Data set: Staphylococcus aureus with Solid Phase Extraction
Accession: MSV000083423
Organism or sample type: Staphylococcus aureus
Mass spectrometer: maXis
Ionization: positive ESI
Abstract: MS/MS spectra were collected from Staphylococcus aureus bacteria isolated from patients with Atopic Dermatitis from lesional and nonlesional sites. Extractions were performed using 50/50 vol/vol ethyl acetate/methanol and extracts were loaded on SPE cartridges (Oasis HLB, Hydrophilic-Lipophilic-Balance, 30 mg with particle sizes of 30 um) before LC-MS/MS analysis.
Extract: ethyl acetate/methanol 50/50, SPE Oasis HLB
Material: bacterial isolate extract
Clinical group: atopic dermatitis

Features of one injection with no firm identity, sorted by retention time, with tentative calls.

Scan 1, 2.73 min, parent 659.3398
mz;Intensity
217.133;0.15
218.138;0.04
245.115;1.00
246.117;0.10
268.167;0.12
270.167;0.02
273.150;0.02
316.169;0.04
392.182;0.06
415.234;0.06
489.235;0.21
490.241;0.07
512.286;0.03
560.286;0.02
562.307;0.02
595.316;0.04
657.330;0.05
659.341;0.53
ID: [M+H]+ of C32H46N6O9; probably CC(NC(=O)C(N)C(C)C)C(=O)N1CCCC1C(=O)NC(Cc1ccccc1)C(=O)N1CCCC1C(=O)NC(CCC(=O)O)C(=O)O or a near isomer. Likely class: Carboxylic acids and derivatives. Confidence 0.77.
Annotated peaks: 217.133 C13H17N2O+; 595.316 C31H43N6O6+ loss of CH2O2 + H2O; 659.341 C32H47N6O9+ (precursor)
Possible structures for C32H46N6O9 [M+H]+ (probability): CC(NC(=O)C(N)C(C)C)C(=O)N1CCCC1C(=O)NC(Cc1ccccc1)C(=O)N1CCCC1C(=O)NC(CCC(=O)O)C(=O)O: 77%; none of these: 23%

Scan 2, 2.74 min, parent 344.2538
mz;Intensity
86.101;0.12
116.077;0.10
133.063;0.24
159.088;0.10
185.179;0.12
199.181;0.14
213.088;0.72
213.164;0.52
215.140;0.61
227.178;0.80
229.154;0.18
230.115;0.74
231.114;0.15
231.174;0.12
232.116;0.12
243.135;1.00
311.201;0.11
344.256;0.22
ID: Tentative composition C17H34N3O4+. This spectrum alone may not be enough to confirm it. Confidence 0.64.
Annotated peaks: 133.063 C9H9O+; 199.181 C11H23N2O+ loss of C6H11NO3; 213.164 C16H21+ loss of CH13N3O4; 229.154 C11H21N2O3+ loss of C6H13NO; 230.115 C9H16N3O4+ loss of C8H18; 231.174 C16H23O+ loss of CH11N3O3; 243.135 C11H19N2O4+ loss of C6H15N; 344.256 C17H34N3O4+ (precursor)

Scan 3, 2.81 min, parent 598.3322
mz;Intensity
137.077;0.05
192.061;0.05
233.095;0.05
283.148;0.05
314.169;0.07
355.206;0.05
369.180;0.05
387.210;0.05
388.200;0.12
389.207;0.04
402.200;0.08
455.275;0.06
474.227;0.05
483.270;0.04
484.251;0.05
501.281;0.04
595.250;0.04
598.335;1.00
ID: Ion C28H45N7NaO6+, likely [M+Na]+ of C28H45N7O6; structure open. Likely class: Polypeptides. Another ion of the same compound would help confirm this. Confidence 0.87.
